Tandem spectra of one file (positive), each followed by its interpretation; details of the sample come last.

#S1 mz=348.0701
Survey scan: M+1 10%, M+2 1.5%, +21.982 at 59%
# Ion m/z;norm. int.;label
119.0358;73;C5H3N4+
136.0626;999;C5H6N5+
137.0648;58;
Assignment: [M+H]+ of C10H14N5O7P; probably adenosine 5'-monophosphate, Nc1ncnc2c1ncn2C1OC(COP(=O)(O)O)C(O)C1O or a near isomer. Confidence 0.84. Retention time: 11.1 min. Collision energy 15.
Ranked candidates for C10H14N5O7P [M+H]+: adenosine 5'-monophosphate, Nc1ncnc2c1ncn2C1OC(COP(=O)(O)O)C(O)C1O, p=0.30 | 3'-AMP, Nc1ncnc2c1ncn2C1OC(CO)C(OP(=O)(O)O)C1O, p=0.05 | 2'-Adenylic acid, Nc1ncnc2c1ncn2C1OC(CO)C(O)C1OP(=O)(O)O, p=0.04 | not listed, p=0.61

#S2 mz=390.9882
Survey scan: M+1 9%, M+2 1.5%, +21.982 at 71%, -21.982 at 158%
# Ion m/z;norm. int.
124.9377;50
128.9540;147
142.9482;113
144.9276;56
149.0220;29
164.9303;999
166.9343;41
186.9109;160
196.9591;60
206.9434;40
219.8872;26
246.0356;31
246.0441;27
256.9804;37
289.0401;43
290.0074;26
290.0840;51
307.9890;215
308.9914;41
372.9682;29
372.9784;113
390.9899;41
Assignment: Reads as inorganic or metal-containing ion. Confidence 0.80. Retention time: 11.4 min. Collision energy 15.

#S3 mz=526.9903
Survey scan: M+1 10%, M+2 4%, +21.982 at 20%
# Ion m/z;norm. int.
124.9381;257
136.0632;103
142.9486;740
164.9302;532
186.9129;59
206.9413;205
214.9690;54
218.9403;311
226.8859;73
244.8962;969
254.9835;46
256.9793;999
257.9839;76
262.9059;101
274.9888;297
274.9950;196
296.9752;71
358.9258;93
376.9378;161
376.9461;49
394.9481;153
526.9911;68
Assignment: Reads as inorganic or metal-containing ion. Confidence 0.80. Retention time: 11.5 min. Collision energy 15.

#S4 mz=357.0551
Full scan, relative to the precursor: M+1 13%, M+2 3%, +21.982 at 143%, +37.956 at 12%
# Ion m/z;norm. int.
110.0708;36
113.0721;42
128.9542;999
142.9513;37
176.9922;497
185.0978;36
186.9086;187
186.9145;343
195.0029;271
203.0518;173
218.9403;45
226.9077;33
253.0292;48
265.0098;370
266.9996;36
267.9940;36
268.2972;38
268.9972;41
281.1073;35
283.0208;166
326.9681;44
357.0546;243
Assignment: C9H19NaO11P+; most likely C9H19O11P as [M+Na]+. No structure assigned. Retention time: 11.4 min. Collision energy 15.

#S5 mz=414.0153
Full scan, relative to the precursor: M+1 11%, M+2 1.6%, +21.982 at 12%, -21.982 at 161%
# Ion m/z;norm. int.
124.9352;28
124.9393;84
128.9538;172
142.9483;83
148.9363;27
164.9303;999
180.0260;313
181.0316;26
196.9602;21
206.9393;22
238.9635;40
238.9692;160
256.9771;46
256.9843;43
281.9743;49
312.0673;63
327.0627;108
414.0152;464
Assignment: Reads as inorganic or metal-containing ion. Confidence 0.80. Retention time: 11.2 min. Collision energy 15.

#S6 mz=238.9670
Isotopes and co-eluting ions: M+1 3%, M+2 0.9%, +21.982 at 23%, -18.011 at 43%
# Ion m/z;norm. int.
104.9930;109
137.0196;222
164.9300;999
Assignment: Reads as inorganic or metal-containing ion. Confidence 0.80. Retention time: 11.3 min. Collision energy 15.

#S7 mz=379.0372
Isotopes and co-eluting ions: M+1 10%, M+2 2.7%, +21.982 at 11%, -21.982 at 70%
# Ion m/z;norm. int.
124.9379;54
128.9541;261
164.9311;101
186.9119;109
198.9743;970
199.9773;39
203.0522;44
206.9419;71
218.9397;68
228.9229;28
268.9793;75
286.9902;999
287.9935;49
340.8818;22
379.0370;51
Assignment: Reads as inorganic or metal-containing ion. Confidence 0.80. Retention time: 11.4 min. Collision energy 15.

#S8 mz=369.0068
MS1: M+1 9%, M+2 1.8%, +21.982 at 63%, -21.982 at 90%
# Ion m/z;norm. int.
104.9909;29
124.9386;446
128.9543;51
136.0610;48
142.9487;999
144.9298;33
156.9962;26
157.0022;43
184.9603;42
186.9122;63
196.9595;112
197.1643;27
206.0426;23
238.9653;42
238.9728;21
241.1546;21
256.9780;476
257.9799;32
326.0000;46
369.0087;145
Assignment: Reads as inorganic or metal-containing ion. Confidence 0.80. Retention time: 11.3 min. Collision energy 15.

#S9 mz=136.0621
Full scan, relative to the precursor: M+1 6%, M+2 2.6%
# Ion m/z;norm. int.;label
107.0494;101;
110.0373;202;
119.0365;999;C5H3N4+ loss of NH3
136.0630;311;precursor
Assignment: Ion formula C5H6N5+; adduct and structure open. This scan alone may not settle the call. Confidence 0.98. Retention time: 11.7 min. Collision energy 15.

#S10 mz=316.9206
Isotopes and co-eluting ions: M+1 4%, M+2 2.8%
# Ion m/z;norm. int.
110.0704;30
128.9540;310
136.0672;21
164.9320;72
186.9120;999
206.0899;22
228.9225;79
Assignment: Reads as inorganic or metal-containing ion. Confidence 0.80. Retention time: 11.4 min. Collision energy 15.

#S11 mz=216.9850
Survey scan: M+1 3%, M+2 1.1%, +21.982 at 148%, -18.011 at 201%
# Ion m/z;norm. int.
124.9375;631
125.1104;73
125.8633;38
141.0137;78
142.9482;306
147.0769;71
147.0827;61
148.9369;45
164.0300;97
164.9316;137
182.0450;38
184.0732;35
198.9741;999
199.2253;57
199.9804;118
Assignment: Reads as inorganic or metal-containing ion. Confidence 0.80. Retention time: 11.3 min. Collision energy 15.

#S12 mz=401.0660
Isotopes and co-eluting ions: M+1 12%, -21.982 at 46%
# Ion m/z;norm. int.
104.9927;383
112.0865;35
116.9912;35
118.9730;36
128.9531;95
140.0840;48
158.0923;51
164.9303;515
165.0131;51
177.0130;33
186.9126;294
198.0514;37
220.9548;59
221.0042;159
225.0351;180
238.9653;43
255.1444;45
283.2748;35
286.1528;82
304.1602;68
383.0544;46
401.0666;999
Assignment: Reads as inorganic or metal-containing ion. This scan alone may not settle the call. Confidence 0.78. Retention time: 11.4 min. Collision energy 15.

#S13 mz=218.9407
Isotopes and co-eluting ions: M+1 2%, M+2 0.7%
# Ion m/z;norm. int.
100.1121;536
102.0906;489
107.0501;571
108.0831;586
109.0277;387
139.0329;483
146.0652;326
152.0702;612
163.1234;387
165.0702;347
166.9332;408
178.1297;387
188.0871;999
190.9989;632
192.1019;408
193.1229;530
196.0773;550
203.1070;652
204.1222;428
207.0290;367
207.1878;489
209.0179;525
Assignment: No annotation. Retention time: 11.5 min. Collision energy 15.

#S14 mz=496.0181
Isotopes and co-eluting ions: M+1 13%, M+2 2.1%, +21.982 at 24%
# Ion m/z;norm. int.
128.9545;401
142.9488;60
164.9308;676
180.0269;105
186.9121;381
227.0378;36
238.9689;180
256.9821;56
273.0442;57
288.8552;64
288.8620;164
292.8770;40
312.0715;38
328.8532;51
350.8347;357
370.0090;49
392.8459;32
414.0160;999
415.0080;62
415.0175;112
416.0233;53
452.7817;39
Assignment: Reads as inorganic or metal-containing ion. Confidence 0.80. Retention time: 11.2 min. Collision energy 15.

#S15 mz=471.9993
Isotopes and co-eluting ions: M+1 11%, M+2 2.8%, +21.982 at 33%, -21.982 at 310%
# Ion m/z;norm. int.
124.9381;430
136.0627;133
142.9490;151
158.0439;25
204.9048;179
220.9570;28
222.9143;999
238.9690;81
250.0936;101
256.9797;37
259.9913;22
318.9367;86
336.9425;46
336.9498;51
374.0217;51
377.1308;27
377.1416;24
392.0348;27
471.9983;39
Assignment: Reads as inorganic or metal-containing ion. Confidence 0.80. Retention time: 11.7 min. Collision energy 15.

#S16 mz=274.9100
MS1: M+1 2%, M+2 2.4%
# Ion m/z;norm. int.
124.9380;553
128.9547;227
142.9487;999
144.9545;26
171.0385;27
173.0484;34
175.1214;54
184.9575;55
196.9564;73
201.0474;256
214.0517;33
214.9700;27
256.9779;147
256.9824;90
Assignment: Reads as inorganic or metal-containing ion. Confidence 0.80. Retention time: 11.4 min. Collision energy 15.

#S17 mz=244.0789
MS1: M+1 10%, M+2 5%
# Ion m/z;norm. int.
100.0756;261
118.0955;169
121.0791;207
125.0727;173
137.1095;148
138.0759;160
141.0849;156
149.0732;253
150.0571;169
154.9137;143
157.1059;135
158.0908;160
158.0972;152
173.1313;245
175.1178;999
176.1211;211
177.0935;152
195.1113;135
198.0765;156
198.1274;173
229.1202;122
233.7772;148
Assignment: Low-mass fragments fit 158.0972 C11H12N+. Retention time: 11.7 min. Collision energy 15.

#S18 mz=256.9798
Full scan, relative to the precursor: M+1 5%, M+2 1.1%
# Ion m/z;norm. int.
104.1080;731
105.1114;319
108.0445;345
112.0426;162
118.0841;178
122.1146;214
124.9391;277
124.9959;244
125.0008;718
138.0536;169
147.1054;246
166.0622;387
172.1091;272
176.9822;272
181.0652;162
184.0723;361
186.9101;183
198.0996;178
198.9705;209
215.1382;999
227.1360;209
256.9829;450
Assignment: Mass differences fit C5H8O4 to 124.9391. Retention time: 11.5 min. Collision energy 15.

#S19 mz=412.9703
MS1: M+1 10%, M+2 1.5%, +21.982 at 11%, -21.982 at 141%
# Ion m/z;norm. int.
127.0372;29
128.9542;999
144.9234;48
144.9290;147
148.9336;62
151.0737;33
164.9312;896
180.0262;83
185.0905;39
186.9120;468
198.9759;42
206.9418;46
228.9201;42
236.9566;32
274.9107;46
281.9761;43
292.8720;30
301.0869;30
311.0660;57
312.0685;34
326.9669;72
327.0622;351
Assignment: Reads as inorganic or metal-containing ion. Confidence 0.80. Retention time: 11.4 min. Collision energy 15.

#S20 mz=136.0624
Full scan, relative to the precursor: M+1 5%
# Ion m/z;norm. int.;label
113.9500;31;
118.9524;26;
119.0355;999;C5H3N4+ loss of NH3
119.1311;68;
120.0414;39;
136.0638;116;precursor
Assignment: Ion formula C5H6N5+; adduct and structure open. This scan alone may not settle the call. Confidence 0.95. Retention time: 11.2 min. Collision energy 15.

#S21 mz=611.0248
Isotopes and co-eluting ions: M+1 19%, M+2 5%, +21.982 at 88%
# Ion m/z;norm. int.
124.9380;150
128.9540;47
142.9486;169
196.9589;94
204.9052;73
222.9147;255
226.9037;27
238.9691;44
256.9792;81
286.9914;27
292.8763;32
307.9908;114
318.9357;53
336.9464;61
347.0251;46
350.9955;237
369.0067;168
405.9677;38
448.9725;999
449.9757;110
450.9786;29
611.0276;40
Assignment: Reads as inorganic or metal-containing ion. Confidence 0.80. Retention time: 11.2 min. Collision energy 15.

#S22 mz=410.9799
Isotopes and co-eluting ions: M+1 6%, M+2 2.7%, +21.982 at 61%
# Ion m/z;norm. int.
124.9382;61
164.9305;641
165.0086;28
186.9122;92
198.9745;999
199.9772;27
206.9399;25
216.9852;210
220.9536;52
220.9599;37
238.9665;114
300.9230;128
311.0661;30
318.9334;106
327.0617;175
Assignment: Reads as inorganic or metal-containing ion. Confidence 0.80. Retention time: 11.3 min. Collision energy 15.

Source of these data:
Instrument: Waters SYNAPT G2-S
